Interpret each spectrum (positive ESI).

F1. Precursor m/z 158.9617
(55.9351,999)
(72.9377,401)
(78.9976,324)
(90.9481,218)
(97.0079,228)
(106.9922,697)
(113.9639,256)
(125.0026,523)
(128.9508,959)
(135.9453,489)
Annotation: Likely inorganic or metal-containing ion. Confidence 0.80. Observed at 2.2 min.

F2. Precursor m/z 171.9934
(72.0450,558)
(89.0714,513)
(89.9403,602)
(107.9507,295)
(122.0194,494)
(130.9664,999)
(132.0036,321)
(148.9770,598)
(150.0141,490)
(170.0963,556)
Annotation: Likely inorganic or metal-containing ion. This scan alone may not settle the call. Confidence 0.78. Observed at 2.2 min.

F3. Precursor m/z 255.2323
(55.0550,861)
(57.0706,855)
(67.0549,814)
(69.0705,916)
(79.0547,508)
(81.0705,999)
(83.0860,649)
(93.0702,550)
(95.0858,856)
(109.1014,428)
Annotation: Fragments with one fitting formula: 109.1014 C8H13+, 95.0858 C7H11+, 83.0860 C6H11+, 81.0705 C6H9+, 69.0705 C5H9+, 67.0549 C5H7+, 57.0706 C4H9+, 55.0550 C4H7+. No formula scored well. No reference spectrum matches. Observed at 2.2 min.

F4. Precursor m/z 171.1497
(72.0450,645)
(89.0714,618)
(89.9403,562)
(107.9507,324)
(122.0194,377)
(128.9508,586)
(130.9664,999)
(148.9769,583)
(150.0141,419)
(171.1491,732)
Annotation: Ion formula probably C9H19N2O+. This scan alone may not settle the call. Observed at 2.2 min.

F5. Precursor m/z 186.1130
(69.0705,171) = C5H9+
(70.0293,144) = C3H4NO+
(72.0450,191) = C3H6NO+
(72.0814,302) = C4H10N+
(79.0548,98) = C6H7+
(84.0449,98) = C4H6NO+
(84.0813,207) = C5H10N+
(84.9602,289)
(140.1069,999) = C8H14NO+ (loss of CH2O2)
(186.1125,600) = C9H16NO3+ (precursor)
Annotation: Ion C9H16NO3+, likely [M+H]+ of C9H15NO3; structure open. Confidence 0.87. Observed at 2.2 min.

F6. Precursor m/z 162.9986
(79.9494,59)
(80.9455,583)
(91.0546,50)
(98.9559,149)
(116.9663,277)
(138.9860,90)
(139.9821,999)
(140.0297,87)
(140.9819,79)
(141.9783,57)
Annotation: Likely inorganic or metal-containing ion. This scan alone may not settle the call. Confidence 0.63. Observed at 2.2 min.

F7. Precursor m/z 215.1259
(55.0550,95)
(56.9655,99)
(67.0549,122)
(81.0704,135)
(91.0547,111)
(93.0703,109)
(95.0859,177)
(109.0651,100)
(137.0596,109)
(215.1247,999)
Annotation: No formula scored well. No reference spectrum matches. Observed at 2.2 min.

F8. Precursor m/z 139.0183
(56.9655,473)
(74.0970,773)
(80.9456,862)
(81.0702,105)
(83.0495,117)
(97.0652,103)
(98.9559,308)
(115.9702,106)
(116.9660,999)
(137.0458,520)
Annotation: Likely inorganic or metal-containing ion. This scan alone may not settle the call. Confidence 0.78. Observed at 2.2 min.

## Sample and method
Species: Mus musculus
MS platform: Q Exactive
Preparation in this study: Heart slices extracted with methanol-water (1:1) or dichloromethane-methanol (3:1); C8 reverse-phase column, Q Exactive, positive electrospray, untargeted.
Latitude and longitude as deposited: 35.19 N, 97.44 W
Material: heart slices
Method: C8 column, positive mode, Q Exactive
Extract: methanol-water (1:1)
Project: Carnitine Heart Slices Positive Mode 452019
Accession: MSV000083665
